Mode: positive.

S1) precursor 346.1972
strong (>30%): 72.081 [C4H10N+] 86.096 [C5H12N+] 185.165 [C10H21N2O+] 213.160 [C11H21N2O2+]
medium (5-30%): 55.054 [C4H7+] 70.065 [C4H8N+] 84.081 [C5H10N+] 132.044 [C8H6NO+] 201.086 247.129 [C10H19N2O5+] 257.103 285.098
weak (<5%): 68.049 81.032 107.892 300.114
Which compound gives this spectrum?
C15H28N3O6+; most likely C15H27N3O6 as [M+H]+. No structure assigned. This scan alone may not settle the call. Observed at 2.9 min.
Possible structures for C15H27N3O6 [M+H]+ (probability): Val-Leu-Asp, CC(C)CC(NC(=O)C(N)C(C)C)C(=O)NC(CC(=O)O)C(=O)O, p=0.09 | Val-Ile-Asp, CCC(C)C(NC(=O)C(N)C(C)C)C(=O)NC(CC(=O)O)C(=O)O, p=0.04 | Leu-Val-Asp, CC(C)CC(N)C(=O)NC(C(=O)NC(CC(=O)O)C(=O)O)C(C)C, p=0.03 | none of these, p=0.84

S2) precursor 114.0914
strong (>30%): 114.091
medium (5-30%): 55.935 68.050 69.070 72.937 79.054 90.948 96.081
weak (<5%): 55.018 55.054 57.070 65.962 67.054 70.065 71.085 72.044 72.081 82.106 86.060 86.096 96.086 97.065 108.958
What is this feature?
C6H12NO+; most likely C6H11NO as [M+H]+. No structure assigned. Observed at 2.9 min.

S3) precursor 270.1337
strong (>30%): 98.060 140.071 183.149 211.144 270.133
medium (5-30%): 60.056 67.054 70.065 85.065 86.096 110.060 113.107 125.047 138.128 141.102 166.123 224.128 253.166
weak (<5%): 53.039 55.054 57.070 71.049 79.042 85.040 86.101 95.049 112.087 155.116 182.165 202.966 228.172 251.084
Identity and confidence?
Composition C13H20NO5+; not identified further. This scan alone may not settle the call. Observed at 3.0 min.

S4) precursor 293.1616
strong (>30%): 70.065 [C4H8N+] 112.087 [C5H10N3+]
medium (5-30%): 84.081 [C5H10N+] 293.159 [C14H21N4O3+ precursor]
weak (<5%): 67.054 71.034 72.081 74.023 86.096 88.039 89.966 95.060 122.096 123.044 145.114 247.748
Identity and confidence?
Ion formula probably C14H21N4O3+. Observed at 3.0 min.

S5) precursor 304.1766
strong (>30%): 98.060 [C5H8NO+] 217.133 [C13H17N2O+] 245.128 [C14H17N2O2+] 304.177 [C15H22N5O2+ precursor]
medium (5-30%): 70.065 [C4H8N+] 72.081 [C4H10N+] 86.096 [C5H12N+] 113.060 [C6H9O2+] 120.081 [C8H10N+] 130.065 [C9H8N+] 172.112 [C12H14N+] 175.086 [C10H11N2O+] 180.888 200.107 [C13H14NO+] 226.894 287.150 [C15H19N4O2+]
weak (<5%): 55.054 [C4H7+] 60.056 69.033 [C4H5O+] 69.070 [C5H9+] 73.985 84.081 [C5H10N+] 91.062 119.986 133.075 156.828 208.883 215.755 244.144 [C14H18N3O+] 284.037
Identity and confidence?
Likely N=C(N)NCCCC1NC(=O)C(Cc2ccccc2)NC1=O or a close isomer (C15H21N5O2, [M+H]+). Observed at 3.0 min.
Possible structures for C15H21N5O2 [M+H]+ (probability): N=C(N)NCCCC1NC(=O)C(Cc2ccccc2)NC1=O, p=0.78 | none of these, p=0.22

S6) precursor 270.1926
strong (>30%): 140.071 [C7H10NO2+] 183.149 [C10H19N2O+] 211.144 [C11H19N2O2+] 224.128 270.193 [C12H24N5O2+ precursor]
medium (5-30%): 57.070 [C4H9+] 67.054 [C5H7+] 70.065 [C4H8N+] 71.049 [C4H7O+] 85.065 [C5H9O+] 86.096 [C5H12N+] 98.060 [C5H8NO+] 113.107 [C6H13N2+] 125.047 [C6H7NO2+•] 138.128 [C9H16N+] 141.102 [C7H13N2O+] 166.122 [C10H16NO+] 253.166 [C12H21N4O2+]
weak (<5%): 58.038 67.051 69.912 85.040 [C3H5N2O+] 91.065 110.060 [C6H8NO+] 114.066 [C4H8N3O+] 163.078 182.165 [C10H20N3+] 224.092
What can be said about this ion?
[M+H]+ of C12H23N5O2; a weak lead is cyclo(L-Leu-Arg), CC(C)CC1NC(=O)C(CCCNC(=N)N)NC1=O or something close to it. Observed at 3.0 min.
Possible structures for C12H23N5O2 [M+H]+ (probability): cyclo(L-Leu-Arg), CC(C)CC1NC(=O)C(CCCNC(=N)N)NC1=O, p=0.41 | CCC(C)C1NC(=O)C(CCCNC(=N)N)NC1=O (in silico), p=0.05 | none of these, p=0.54

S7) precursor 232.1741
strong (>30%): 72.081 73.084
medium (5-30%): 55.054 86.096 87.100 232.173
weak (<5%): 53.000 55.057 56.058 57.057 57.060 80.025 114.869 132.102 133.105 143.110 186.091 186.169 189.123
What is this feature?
C11H23N2O3+; most likely C11H22N2O3 as [M+H]+. No structure assigned. Class: Carboxylic acids and derivatives. What was isolated is the M+1 isotope of that ion. Observed at 3.0 min.

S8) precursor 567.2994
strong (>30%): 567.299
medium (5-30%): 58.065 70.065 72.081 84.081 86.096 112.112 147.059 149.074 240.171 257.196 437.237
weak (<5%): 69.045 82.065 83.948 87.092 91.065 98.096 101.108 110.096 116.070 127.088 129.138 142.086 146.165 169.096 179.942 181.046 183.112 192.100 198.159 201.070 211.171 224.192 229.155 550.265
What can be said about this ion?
Fragments with one fitting formula: 146.165 C7H20N3+, 142.086 C7H12NO2+, 129.138 C7H17N2+, 112.112 C7H14N+, 110.096 C7H12N+, 101.108 C5H13N2+, 98.096 C6H12N+, 87.092 C4H11N2+, 86.096 C5H12N+, 84.081 C5H10N+, 82.065 C5H8N+, 72.081 C4H10N+, 70.065 C4H8N+, 69.045 C3H5N2+, 58.065 C3H8N+. Formula: undetermined. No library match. Observed at 3.0 min.

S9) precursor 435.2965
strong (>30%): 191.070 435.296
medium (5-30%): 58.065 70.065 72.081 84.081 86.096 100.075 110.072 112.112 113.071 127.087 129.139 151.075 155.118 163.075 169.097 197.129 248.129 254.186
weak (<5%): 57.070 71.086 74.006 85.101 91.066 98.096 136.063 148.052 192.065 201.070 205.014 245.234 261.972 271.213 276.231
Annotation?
Tentative formulas, best first: C23H39N4O4+ 0.62. If right, neutral C23H38N4O4, [M+H]+. Assuming C23H39N4O4+: fragment formulas: 254.186 C13H24N3O2+, 248.129 C14H18NO3+, 245.234 C12H29N4O+, 197.129 C10H17N2O2+, 191.070 C11H11O3+, 169.097 C8H13N2O2+, 163.075 C10H11O2+, 155.118 C8H15N2O+, 151.075 C9H11O2+, 129.139 C7H17N2+, 127.087 C6H11N2O+, 113.071 C5H9N2O+, 112.112 C7H14N+, 110.072 C5H8N3+, 100.075 C5H10NO+, 98.096 C6H12N+, 86.096 C5H12N+, 84.081 C5H10N+, 72.081 C4H10N+, 70.065 C4H8N+, 58.065 C3H8N+, 57.070 C4H9+. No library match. Observed at 3.0 min.

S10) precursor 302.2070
strong (>30%): 72.081 [C4H10N+] 86.096 [C5H12N+] 185.165 [C10H21N2O+]
medium (5-30%): 69.070 [C5H9+] 70.065 [C4H8N+] 84.081 [C5H10N+] 189.123 [C8H17N2O3+] 213.160 [C11H21N2O2+]
weak (<5%): 52.061 55.054 84.044 84.899 98.061 114.066 116.070 128.107 130.086 142.086 147.112 161.818 199.201 203.139 227.945 255.945 285.188
What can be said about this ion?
[M+H]+ of C14H27N3O4; a weak lead is Ile-Val-Ala, CCC(C)C(N)C(=O)NC(C(=O)NC(C)C(=O)O)C(C)C or something close to it. Class: Polypeptides. Observed at 3.1 min.
Possible structures for C14H27N3O4 [M+H]+ (probability): Ile-Val-Ala, CCC(C)C(N)C(=O)NC(C(=O)NC(C)C(=O)O)C(C)C, p=0.24 | Val-Ile-Ala, CCC(C)C(NC(=O)C(N)C(C)C)C(=O)NC(C)C(=O)O, p=0.04 | Leu-Val-Ala, CC(C)CC(N)C(=O)NC(C(=O)NC(C)C(=O)O)C(C)C, p=0.03 | none of these, p=0.69

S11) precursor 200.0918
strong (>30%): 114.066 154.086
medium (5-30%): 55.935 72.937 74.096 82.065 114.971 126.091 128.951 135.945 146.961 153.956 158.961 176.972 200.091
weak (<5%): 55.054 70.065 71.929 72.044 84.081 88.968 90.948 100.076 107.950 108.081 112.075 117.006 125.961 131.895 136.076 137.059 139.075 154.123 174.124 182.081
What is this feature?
Composition C9H14NO4+; not identified further. This scan alone may not settle the call. Observed at 3.1 min.

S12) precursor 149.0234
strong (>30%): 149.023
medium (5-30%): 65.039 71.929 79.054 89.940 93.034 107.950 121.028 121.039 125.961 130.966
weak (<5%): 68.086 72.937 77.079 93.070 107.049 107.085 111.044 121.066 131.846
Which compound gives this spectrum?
Composition C8H5O3+; not identified further. Possibly formed in the source. Observed at 3.1 min.

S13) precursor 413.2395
strong (>30%): 413.239 [C19H33N4O6+ precursor]
medium (5-30%): 70.065 [C4H8N+] 72.081 [C4H10N+] 82.065 [C5H8N+] 84.081 [C5H10N+] 86.096 [C5H12N+] 110.071 [C5H8N3+] 110.096 [C7H12N+] 112.112 [C7H14N+] 215.139 [C10H19N2O3+] 308.197 [C16H26N3O3+] 326.207 [C16H28N3O4+] 371.226
weak (<5%): 56.050 [C3H6N+] 83.060 [C4H7N2+] 116.070 [C5H10NO2+] 128.107 [C7H14NO+] 130.086 [C6H12NO2+] 141.042 [C6H7NO3+•] 183.040 [C7H7N2O4+] 264.206 [C15H26N3O+]
What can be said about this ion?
Ion formula probably C19H33N4O6+. Observed at 3.1 min.

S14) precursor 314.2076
strong (>30%): 269.186 [C14H25N2O3+] 314.207 [C15H28N3O4+ precursor]
medium (5-30%): 69.070 [C5H9+] 70.065 [C4H8N+] 72.081 [C4H10N+] 84.081 [C5H10N+] 86.096 [C5H12N+] 112.112 [C7H14N+] 116.071 [C5H10NO2+] 122.097 [C8H12N+] 139.123 [C8H15N2+] 215.139 [C10H19N2O3+] 223.181 [C13H23N2O+] 251.175 [C14H23N2O2+]
weak (<5%): 56.050 [C3H6N+] 80.049 [C5H6N+] 82.065 [C5H8N+] 85.065 [C5H9O+] 94.065 [C6H8N+] 96.081 [C6H10N+] 100.075 [C5H10NO+] 110.096 [C7H12N+] 114.091 [C6H12NO+] 124.112 [C8H14N+] 128.071 [C6H10NO2+] 130.086 [C6H12NO2+] 137.107 [C8H13N2+] 138.091 [C8H12NO+] 157.098 [C7H13N2O2+] 168.076 [C7H10N3O2+] 173.129 [C8H17N2O2+] 185.129 [C9H17N2O2+] 200.091 [C9H14NO4+] 201.123 [C9H17N2O3+] 205.170 [C13H21N2+] 297.181 [C15H25N2O4+]
Identity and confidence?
C15H28N3O4+; most likely C15H27N3O4 as [M+H]+. No structure assigned. This scan alone may not settle the call. Observed at 3.2 min.
Possible structures for C15H27N3O4 [M+H]+ (probability): Val-Pro-Val, CC(C)C(N)C(=O)N1CCCC1C(=O)NC(C(=O)O)C(C)C, p=0.18 | Pro-Val-Val, CC(C)C(NC(=O)C(NC(=O)C1CCCN1)C(C)C)C(=O)O, p=0.07 | Val-Val-Pro, CC(C)C(N)C(=O)NC(C(=O)N1CCCC1C(=O)O)C(C)C, p=0.05 | none of these, p=0.70

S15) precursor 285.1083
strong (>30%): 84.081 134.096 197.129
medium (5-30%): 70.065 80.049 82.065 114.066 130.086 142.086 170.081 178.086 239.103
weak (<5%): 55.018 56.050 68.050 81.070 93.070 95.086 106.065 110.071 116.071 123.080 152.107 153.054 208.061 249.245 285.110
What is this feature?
Tentative formulas, best first: C12H17N2O6+ 0.81. If right, neutral C12H16N2O6, [M+H]+. Assuming C12H17N2O6+: main product ions: 239.103 C11H15N2O4+, 197.129 C10H17N2O2+, 178.086 C10H12NO2+, 170.081 C8H12NO3+, 142.086 C7H12NO2+, 134.096 C9H12N+, 130.086 C6H12NO2+, 84.081 C5H10N+, 82.065 C5H8N+, 80.049 C5H6N+, 70.065 C4H8N+. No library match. Observed at 3.2 min.

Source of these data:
Source: Mus musculus
Instrument: Q Exactive
Material: feces
Extract: 70% methanol
Genotype: Baat knockout
Study: BAAT knockout mouse metabolome
